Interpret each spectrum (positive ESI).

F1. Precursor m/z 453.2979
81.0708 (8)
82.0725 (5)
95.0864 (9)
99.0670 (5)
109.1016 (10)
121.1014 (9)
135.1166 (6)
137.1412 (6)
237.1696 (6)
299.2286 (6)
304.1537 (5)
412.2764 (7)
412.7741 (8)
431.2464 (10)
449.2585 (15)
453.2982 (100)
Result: Ion formula C27H42NaO4+; adduct and structure open. Another ion of the same compound would help confirm this. It comes off at 5.1 min.

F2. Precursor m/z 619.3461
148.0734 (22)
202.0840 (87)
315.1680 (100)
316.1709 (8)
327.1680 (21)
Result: [M+Na]+ of C33H48N4O6, probably Stercobilinogen, CCC1C(=O)NC(Cc2[nH]c(Cc3[nH]c(CC4NC(=O)C(C)C4CC)c(C)c3CCC(=O)O)c(CCC(=O)O)c2C)C1C. Confidence 0.77. It comes off at 5.2 min.
Peak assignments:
148.0734 C7H11NNaO+
202.0840 C10H13NNaO2+
Chance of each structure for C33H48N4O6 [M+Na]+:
Stercobilinogen, CCC1C(=O)NC(Cc2[nH]c(Cc3[nH]c(CC4NC(=O)C(C)C4CC)c(C)c3CCC(=O)O)c(CCC(=O)O)c2C)C1C 0.77
other 0.23

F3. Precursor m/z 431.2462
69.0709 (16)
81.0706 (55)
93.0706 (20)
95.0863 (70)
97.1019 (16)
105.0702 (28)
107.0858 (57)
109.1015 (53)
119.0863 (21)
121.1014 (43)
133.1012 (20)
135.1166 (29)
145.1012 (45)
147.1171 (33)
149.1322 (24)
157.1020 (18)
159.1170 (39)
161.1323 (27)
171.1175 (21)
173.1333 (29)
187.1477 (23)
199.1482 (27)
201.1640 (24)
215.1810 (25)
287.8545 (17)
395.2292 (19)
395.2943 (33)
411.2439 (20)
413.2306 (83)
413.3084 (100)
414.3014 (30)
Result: By mass alone: 173.1333 C13H17+, 171.1175 C13H15+, 161.1323 C12H17+, 159.1170 C12H15+, 157.1020 C12H13+, 149.1322 C11H17+, 147.1171 C11H15+, 145.1012 C11H13+, 135.1166 C10H15+, 133.1012 C10H13+, 121.1014 C9H13+, 119.0863 C9H11+, 109.1015 C8H13+, 107.0858 C8H11+, 105.0702 C8H9+, 97.1019 C7H13+, 95.0863 C7H11+, 93.0706 C7H9+, 81.0706 C6H9+. It comes off at 5.2 min.

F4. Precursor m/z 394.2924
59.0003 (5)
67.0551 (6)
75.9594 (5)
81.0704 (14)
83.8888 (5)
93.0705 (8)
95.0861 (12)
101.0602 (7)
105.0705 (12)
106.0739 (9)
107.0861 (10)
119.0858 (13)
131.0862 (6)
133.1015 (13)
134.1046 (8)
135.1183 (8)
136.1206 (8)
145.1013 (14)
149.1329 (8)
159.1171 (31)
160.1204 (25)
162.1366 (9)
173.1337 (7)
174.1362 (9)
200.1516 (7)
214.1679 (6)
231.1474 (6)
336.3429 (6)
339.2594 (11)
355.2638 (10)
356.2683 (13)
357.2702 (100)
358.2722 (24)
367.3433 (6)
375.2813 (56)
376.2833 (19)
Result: By mass alone: 159.1171 C12H15+, 149.1329 C11H17+, 145.1013 C11H13+, 133.1015 C10H13+, 131.0862 C10H11+, 119.0858 C9H11+, 107.0861 C8H11+, 105.0705 C8H9+, 101.0602 C5H9O2+, 95.0861 C7H11+, 93.0705 C7H9+, 81.0704 C6H9+. It comes off at 5.3 min.

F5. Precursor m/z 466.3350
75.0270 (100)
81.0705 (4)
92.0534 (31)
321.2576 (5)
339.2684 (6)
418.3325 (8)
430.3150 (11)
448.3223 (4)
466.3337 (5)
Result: Tentatively CSCCNC(=O)CCC(C)C1CCC2C3CCC4CC(O)CCC4(C)C3CC(O)C12C or a related isomer (C27H47NO3S, [M+H]+). Class: Steroids and steroid derivatives. Confidence 0.52. It comes off at 5.3 min.
Peak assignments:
75.0270 C3H7S+
81.0705 C6H9+
92.0534 C3H10NS+
321.2576 C24H33+
339.2684 C24H35O+
418.3325 C26H44NO3+
430.3150 C27H44NOS+
466.3337 C27H48NO3S+ (precursor)
Chance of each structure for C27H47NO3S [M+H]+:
CSCCNC(=O)CCC(C)C1CCC2C3CCC4CC(O)CCC4(C)C3CC(O)C12C 0.31
CSCCNC(=O)CCC(C)C1CCC2C3C(O)CC4CC(O)CCC4(C)C3CCC12C 0.19
other 0.50

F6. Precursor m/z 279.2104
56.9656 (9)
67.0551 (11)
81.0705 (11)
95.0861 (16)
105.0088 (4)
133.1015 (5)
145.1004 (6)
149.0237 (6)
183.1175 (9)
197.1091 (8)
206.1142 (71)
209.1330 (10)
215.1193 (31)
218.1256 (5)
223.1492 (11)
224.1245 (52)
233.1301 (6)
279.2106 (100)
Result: Best ion formula, uncertain: C21H27+. Possibly formed in the source. Much of the strong signal is not assigned to this ion. It comes off at 5.3 min.

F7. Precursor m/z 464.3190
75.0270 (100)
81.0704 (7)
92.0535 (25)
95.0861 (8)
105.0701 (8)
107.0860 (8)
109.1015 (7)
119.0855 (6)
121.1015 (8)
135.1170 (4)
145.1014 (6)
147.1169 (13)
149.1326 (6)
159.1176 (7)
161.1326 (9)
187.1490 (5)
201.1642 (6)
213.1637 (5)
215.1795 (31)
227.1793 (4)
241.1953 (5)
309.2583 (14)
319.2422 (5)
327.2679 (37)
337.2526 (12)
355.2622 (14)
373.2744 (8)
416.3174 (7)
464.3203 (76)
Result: Likely formula C27H45NO3S ([M+H]+, ion C27H46NO3S+). Confidence 0.72. It comes off at 5.4 min.
Peak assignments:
75.0270 C3H7S+
81.0704 C6H9+
92.0535 C3H10NS+
95.0861 C7H11+
105.0701 C8H9+
107.0860 C8H11+
109.1015 C8H13+
119.0855 C9H11+
121.1015 C9H13+
135.1170 C10H15+
145.1014 C11H13+
147.1169 C11H15+
149.1326 C11H17+
159.1176 C12H15+
161.1326 C12H17+
187.1490 C14H19+
201.1642 C15H21+
213.1637 C16H21+
215.1795 C16H23+
227.1793 C17H23+
241.1953 C18H25+
309.2583 C23H33+
319.2422 C24H31+
327.2679 C23H35O+
337.2526 C24H33O+
373.2744 C24H37O3+
416.3174 C26H42NO3+
464.3203 C27H46NO3S+ (precursor)
Chance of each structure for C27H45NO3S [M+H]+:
CSCCNC(=O)CCC(C)C1CCC2C3CCC4CC(O)CCC4(C)C3CC(=O)C12C (in silico) 0.12
other 0.88

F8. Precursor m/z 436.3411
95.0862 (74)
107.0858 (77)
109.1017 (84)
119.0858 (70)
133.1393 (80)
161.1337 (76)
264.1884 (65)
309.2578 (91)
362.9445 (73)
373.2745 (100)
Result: Best ion formula, uncertain: C26H46NO4+. Confidence 0.71. It comes off at 5.4 min.
Peak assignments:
95.0862 C7H11+
107.0858 C8H11+
109.1017 C8H13+
119.0858 C9H11+
161.1337 C12H17+
309.2578 C23H33+
373.2745 C24H37O3+

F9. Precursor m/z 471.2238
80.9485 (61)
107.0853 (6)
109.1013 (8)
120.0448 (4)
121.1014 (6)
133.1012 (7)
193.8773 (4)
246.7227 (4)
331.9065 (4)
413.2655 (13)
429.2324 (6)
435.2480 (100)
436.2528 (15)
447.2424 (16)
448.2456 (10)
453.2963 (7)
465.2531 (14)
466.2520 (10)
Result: Mass differences fit HCl to 435.2480. By mass alone: 133.1012 C10H13+, 121.1014 C9H13+, 109.1013 C8H13+, 107.0853 C8H11+. It comes off at 5.4 min.

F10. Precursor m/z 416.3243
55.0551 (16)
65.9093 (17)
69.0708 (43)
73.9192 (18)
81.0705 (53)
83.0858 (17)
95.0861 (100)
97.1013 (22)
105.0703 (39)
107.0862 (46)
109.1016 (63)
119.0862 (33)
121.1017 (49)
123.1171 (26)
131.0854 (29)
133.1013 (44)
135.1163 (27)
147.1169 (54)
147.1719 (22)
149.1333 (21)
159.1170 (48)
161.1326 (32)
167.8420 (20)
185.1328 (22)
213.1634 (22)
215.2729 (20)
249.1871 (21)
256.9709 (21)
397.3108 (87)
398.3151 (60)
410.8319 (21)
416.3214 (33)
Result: Best ion formula, uncertain: C27H43O3+. What was isolated is the M+1 isotope of that ion. Confidence 0.85. It comes off at 5.4 min.

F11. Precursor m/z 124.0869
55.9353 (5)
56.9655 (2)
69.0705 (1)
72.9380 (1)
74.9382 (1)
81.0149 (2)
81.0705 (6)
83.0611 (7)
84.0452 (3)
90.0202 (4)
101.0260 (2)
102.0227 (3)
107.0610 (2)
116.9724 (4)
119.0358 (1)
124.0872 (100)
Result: Best ion formula, uncertain: C6H10N3+. It comes off at 5.5 min.

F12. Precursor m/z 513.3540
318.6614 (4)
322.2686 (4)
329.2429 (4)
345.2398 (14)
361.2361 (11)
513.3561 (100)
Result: Likely formula C30H50O5 ([M+Na]+, ion C30H50NaO5+). Confidence 0.71. It comes off at 5.5 min.
Peak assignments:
345.2398 C20H34NaO3+
361.2361 C20H34NaO4+
513.3561 C30H50NaO5+ (precursor)

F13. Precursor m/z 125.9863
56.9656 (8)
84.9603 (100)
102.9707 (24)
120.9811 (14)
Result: Likely calcium adduct ion: CaC3H4NO2+. Confidence 0.65. It comes off at 5.6 min.

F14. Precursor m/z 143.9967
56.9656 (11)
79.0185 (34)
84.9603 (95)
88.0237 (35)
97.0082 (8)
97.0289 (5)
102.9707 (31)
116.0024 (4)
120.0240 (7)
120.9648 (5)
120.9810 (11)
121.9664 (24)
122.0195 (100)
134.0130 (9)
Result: By mass alone: 97.0289 C5H5O2+, 79.0185 C5H3O+. It comes off at 5.6 min.

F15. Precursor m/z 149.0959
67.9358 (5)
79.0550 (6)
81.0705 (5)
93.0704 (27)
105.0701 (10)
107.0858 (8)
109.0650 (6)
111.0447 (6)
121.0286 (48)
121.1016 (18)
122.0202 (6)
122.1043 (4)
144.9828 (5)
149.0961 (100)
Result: Ion formula C10H13O+; adduct and structure open. Confidence 1.00. It comes off at 5.6 min.
Peak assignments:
79.0550 C6H7+
81.0705 C6H9+
93.0704 C7H9+
105.0701 C8H9+
107.0858 C8H11+
109.0650 C7H9O+
121.1016 C9H13+
149.0961 C10H13O+ (precursor)

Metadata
Organism or sample type: Rattus norvegicus
MS platform: Q Exactive
This injection: time: time point 4; treatment: control diet; method: C18 reverse phase, positive mode, Q Exactive; strain: Sprague Dawley; extract: methanol-water methanol-water (1:1); sleep: sleep deprivation; material: feces; latitude and longitude as deposited: 42.06 N, 87.67 W
Project: ONR Primary - Stool and Plasma
